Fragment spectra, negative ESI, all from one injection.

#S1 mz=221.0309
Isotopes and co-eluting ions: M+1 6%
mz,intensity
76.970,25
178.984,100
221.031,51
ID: Reads as inorganic or metal-containing ion. Elutes at 9.8 min. Collision energy 77.

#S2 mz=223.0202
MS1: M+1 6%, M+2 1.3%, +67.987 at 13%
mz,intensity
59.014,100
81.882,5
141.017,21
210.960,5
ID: Likely salt cluster ion: C6H9O6Na2-. Elutes at 9.8 min. Collision energy 77.

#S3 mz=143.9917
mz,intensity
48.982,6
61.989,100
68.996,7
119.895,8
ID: Likely salt cluster ion: C2H3NO5Na-. This scan alone may not settle the call. Elutes at 9.8 min. Collision energy 77.

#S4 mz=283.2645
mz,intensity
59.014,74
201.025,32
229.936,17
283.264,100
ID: C18H35O2-; most likely C18H36O2 as [M-H]-. No structure assigned. The spectrum may be mixed. Elutes at 9.8 min. Collision energy 77.
Chance of each structure for C18H36O2 [M-H]-: Palmityl acetate, CCCCCCCCCCCCCCCCOC(C)=O (0.28); something else (0.72)
Peaks: 59.014: C2H3O2-; 283.264: C18H35O2- (precursor)

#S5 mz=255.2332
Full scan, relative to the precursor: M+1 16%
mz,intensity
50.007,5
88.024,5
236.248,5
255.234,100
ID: The ion is C16H31O2-. Elutes at 9.8 min. Collision energy 77.

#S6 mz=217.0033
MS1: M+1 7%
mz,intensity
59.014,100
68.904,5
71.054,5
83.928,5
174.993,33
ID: Candidate ion formulas, none certain: C4H11O6P2- (70% of fragment height). Precursor loses C2H2O to 174.993. Elutes at 9.8 min. Collision energy 77.

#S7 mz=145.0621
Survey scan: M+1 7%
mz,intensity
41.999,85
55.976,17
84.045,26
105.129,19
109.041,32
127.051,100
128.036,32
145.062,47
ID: Likely Glutamine, NC(=O)CCC(N)C(=O)O (C5H10N2O3, [M-H]-). Class: Carboxylic acids and derivatives. Elutes at 9.8 min. Collision energy 77.
Chance of each structure for C5H10N2O3 [M-H]-: Glutamine, NC(=O)CCC(N)C(=O)O (0.90); something else (0.10)
Peaks: 41.999: CNO- cyanate; 84.045: C4H6NO- (CH3NO2 lost); 109.041: C5H5N2O- (2 H2O lost); 127.051: C5H7N2O2- (H2O lost); 128.036: C5H6NO3- (NH3 lost); 145.062: C5H9N2O3- (precursor)

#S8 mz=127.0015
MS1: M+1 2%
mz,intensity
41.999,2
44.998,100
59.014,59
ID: Likely salt cluster ion: C3H4O4Na-. Elutes at 9.8 min. Collision energy 77.

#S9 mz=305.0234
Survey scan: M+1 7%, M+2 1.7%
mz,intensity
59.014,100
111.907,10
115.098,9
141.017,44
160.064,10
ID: Likely salt cluster ion: C8H12O8Na3-. This scan alone may not settle the call. Elutes at 9.8 min. Collision energy 77.

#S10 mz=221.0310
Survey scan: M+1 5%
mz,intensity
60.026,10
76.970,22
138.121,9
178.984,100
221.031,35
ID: Reads as inorganic or metal-containing ion. Elutes at 9.8 min. Collision energy 77.

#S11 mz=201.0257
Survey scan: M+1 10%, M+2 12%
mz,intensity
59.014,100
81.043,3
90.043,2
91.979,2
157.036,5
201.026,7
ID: Candidate ion formulas, none certain: C5H13O4S2- (59% of fragment height). Elutes at 9.8 min. Collision energy 77.

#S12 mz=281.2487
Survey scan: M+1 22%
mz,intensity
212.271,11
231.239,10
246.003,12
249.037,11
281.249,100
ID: The ion is C18H33O2-. Elutes at 9.8 min. Collision energy 77.

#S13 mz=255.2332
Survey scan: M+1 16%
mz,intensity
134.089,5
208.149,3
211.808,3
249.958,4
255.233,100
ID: The ion is C16H31O2-. Elutes at 9.8 min. Collision energy 77.

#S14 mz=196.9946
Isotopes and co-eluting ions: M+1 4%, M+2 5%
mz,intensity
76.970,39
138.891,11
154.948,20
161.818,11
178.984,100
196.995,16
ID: Reads as inorganic or metal-containing ion. This scan alone may not settle the call. Elutes at 9.8 min. Collision energy 77.

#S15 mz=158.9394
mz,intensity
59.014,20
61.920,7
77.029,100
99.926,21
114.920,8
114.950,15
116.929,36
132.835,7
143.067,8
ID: Reads as inorganic or metal-containing ion. This scan alone may not settle the call. The spectrum may be mixed. Elutes at 9.8 min. Collision energy 77.

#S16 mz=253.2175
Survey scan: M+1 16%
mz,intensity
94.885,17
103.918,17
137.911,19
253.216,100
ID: The ion is C16H29O2-. Elutes at 9.8 min. Collision energy 77.

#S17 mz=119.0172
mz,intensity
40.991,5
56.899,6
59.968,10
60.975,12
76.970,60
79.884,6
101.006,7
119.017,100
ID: Best ion formula, uncertain: C4H7O2S-. Class: Sulfonyls. The spectrum may be mixed. Elutes at 9.9 min. Collision energy 77.
Peaks: 60.975: CHOS- (C3H6O lost); 76.970: CHO2S- (C3H6 lost); 101.006: C4H5OS- (H2O lost); 119.017: C4H7O2S- (precursor)

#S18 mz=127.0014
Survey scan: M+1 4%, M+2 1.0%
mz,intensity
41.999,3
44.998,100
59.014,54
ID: Likely salt cluster ion: C3H4O4Na-. Elutes at 9.9 min. Collision energy 77.

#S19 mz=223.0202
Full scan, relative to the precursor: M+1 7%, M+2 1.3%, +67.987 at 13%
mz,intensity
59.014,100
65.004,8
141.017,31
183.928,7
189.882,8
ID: Likely salt cluster ion: C6H9O6Na2-. This scan alone may not settle the call. Elutes at 9.9 min. Collision energy 77.

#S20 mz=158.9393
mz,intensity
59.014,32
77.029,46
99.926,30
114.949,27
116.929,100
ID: Reads as inorganic or metal-containing ion. The spectrum may be mixed. Elutes at 9.9 min. Collision energy 77.

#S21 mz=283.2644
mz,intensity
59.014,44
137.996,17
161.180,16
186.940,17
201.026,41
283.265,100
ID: C18H35O2-; most likely C18H36O2 as [M-H]-. No structure assigned. The spectrum may be mixed. Elutes at 9.9 min. Collision energy 77.

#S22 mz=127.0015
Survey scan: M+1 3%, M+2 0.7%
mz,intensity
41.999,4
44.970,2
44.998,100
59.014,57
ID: Likely salt cluster ion: C3H4O4Na-. Elutes at 9.9 min. Collision energy 77.

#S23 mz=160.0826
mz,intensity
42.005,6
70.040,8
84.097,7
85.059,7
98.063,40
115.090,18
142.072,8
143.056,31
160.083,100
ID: Precursor loses NH3 to 143.056, H2O to 142.072. Elutes at 9.9 min. Collision energy 77.

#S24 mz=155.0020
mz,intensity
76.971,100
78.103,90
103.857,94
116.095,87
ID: Best ion formula, uncertain: C3H7O5S-. Elutes at 9.9 min. Collision energy 77.

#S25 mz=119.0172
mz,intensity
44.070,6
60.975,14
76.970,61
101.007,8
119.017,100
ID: Best ion formula, uncertain: C4H7O2S-. Class: Sulfonyls. The spectrum may be mixed. Elutes at 9.9 min. Collision energy 77.
Peaks: 60.975: CHOS- (C3H6O lost); 76.970: CHO2S- (C3H6 lost); 101.007: C4H5OS- (H2O lost); 119.017: C4H7O2S- (precursor)

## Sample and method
Instrument: Thermo Orbitrap Exploris 240
Run type: pooled QC
Sample: material: Bacterial cells
Dataset: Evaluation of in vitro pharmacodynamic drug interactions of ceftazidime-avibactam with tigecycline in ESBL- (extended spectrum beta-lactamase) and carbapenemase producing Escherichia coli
